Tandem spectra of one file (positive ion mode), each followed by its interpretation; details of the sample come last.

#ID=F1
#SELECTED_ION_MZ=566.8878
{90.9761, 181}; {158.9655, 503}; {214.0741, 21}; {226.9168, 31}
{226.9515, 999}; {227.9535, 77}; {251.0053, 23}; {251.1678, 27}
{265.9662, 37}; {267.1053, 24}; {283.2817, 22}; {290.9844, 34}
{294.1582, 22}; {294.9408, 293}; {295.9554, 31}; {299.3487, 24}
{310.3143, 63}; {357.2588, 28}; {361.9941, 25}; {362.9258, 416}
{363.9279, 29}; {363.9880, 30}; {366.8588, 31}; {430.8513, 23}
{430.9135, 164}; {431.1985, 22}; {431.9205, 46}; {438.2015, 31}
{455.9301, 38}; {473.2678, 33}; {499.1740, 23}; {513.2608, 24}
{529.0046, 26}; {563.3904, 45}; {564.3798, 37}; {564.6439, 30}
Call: Likely inorganic or metal-containing ion. Confidence 0.80. tR 10.4 min.

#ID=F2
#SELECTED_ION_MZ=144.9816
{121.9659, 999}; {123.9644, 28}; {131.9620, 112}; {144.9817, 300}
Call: Likely inorganic or metal-containing ion. Confidence 0.80. tR 10.4 min.

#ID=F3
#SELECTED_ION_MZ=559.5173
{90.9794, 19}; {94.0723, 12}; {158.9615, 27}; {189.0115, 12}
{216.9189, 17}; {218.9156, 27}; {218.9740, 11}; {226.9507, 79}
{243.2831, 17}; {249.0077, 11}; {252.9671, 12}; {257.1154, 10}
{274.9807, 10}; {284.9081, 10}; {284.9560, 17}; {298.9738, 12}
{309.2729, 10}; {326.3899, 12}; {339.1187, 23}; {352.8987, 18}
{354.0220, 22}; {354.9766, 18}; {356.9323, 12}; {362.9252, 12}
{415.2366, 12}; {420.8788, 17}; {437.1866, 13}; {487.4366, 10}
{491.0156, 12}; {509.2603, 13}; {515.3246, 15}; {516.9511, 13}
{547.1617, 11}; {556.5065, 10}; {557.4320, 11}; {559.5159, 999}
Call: Ion formula C34H68N2NaO2+; adduct and structure open. This ion alone may not settle the call. tR 10.4 min.

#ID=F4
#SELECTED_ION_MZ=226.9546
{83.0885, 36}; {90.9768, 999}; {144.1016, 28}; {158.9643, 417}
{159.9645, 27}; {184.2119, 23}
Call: Reads as salt cluster ion (C3HO4F3Na3+). Confidence 0.97. tR 10.4 min.

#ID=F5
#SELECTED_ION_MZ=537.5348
{90.9787, 24}; {200.9525, 23}; {226.9535, 68}; {254.2481, 34}
{265.9605, 21}; {281.2948, 182} = C18H37N2+; {282.2260, 28}; {282.2791, 999} = C18H36NO+
{283.2817, 213}; {284.2884, 25}; {299.3056, 219} = C18H39N2O+; {300.3133, 52}
{535.3671, 21}; {537.5354, 639} = C34H69N2O2+ precursor
Call: Tentatively N-[2-(hexadecanoylamino)ethyl]hexadecanamide, CCCCCCCCCCCCCCCC(=O)NCCNC(=O)CCCCCCCCCCCCCCC or a related isomer (C34H68N2O2, [M+H]+). Likely class: Fatty Acyls. Confidence 0.66. tR 10.5 min.
Candidates for C34H68N2O2 [M+H]+, with the chance of each: 66% N-[2-(hexadecanoylamino)ethyl]hexadecanamide, CCCCCCCCCCCCCCCC(=O)NCCNC(=O)CCCCCCCCCCCCCCC | 34% other

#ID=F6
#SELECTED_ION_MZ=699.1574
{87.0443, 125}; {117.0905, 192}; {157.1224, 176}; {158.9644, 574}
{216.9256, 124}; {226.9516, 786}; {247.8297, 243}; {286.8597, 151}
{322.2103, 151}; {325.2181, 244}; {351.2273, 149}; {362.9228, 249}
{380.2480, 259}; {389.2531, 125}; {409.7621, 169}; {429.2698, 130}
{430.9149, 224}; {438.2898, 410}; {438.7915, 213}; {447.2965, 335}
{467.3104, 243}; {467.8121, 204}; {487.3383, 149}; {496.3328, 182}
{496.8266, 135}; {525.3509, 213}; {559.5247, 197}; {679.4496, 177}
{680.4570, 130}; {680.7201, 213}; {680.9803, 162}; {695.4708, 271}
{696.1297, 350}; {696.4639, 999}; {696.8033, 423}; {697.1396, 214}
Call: Small ions: 157.1224 C9H17O2+, 117.0905 C6H13O2+, 87.0443 C4H7O2+. tR 10.5 min.

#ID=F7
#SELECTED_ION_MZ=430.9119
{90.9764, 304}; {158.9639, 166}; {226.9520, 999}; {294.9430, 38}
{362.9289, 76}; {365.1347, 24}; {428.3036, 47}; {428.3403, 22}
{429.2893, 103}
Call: Likely inorganic or metal-containing ion. Confidence 0.80. tR 10.5 min.

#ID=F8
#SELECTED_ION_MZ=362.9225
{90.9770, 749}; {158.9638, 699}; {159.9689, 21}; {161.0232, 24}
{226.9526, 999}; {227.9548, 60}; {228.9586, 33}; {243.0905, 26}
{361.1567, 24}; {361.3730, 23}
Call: Likely inorganic or metal-containing ion. Confidence 0.80. tR 10.5 min.

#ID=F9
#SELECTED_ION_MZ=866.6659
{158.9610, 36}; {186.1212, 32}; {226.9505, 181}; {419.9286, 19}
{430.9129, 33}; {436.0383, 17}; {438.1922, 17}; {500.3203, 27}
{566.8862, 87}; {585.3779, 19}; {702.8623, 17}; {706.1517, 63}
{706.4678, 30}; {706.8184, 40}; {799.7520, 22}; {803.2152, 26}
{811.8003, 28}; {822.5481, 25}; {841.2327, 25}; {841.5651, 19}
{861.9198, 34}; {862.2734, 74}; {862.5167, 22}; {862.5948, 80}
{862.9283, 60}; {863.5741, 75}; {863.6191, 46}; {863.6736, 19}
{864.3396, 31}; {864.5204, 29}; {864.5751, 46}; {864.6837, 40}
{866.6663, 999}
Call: Best ion formula, uncertain: C48H93NNaO10+. This ion alone may not settle the call. tR 10.6 min.

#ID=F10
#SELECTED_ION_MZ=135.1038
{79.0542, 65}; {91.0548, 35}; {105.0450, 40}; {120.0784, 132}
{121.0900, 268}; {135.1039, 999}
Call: Small ions: 79.0542 C6H7+. tR 10.6 min.

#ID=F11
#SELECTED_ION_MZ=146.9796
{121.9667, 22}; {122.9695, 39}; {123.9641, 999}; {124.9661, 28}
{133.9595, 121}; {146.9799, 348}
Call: Likely inorganic or metal-containing ion. Confidence 0.80. tR 10.7 min.

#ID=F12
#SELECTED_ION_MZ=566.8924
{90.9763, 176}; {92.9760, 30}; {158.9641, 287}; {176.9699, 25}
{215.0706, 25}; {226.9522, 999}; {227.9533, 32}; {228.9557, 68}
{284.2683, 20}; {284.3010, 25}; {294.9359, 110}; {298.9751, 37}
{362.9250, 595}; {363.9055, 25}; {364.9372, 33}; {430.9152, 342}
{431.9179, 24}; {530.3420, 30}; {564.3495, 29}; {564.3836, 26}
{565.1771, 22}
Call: Likely inorganic or metal-containing ion. Confidence 0.80. tR 10.7 min.

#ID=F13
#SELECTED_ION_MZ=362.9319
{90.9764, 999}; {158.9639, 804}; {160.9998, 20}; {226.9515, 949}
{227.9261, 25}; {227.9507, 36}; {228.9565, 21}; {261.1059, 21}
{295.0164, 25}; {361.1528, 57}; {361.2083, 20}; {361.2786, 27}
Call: Reads as salt cluster ion (C2H9O10SNa6+). Confidence 0.97. tR 10.8 min.

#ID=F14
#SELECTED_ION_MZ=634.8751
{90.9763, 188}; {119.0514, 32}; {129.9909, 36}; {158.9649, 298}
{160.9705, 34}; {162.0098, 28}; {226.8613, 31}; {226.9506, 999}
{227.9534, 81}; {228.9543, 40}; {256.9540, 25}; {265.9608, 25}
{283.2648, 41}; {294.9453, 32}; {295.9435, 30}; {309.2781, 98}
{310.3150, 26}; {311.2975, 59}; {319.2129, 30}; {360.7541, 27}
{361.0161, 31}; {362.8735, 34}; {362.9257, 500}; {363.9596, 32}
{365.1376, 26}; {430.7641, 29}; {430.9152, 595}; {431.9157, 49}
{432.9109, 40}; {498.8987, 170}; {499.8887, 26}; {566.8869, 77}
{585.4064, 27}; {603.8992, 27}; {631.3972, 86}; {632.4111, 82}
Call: Likely inorganic or metal-containing ion. Confidence 0.80. tR 10.9 min.

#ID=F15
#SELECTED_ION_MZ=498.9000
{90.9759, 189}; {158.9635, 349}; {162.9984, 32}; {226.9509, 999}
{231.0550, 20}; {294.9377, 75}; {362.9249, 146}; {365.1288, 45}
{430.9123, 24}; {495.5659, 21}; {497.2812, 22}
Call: Likely inorganic or metal-containing ion. Confidence 0.80. tR 10.9 min.

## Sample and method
Organism or sample type: Homo sapiens
Acquired on: maXis
Material: feces
Data set: Danone fermentation study
Keywords: fecal, fermentation, fermented foods
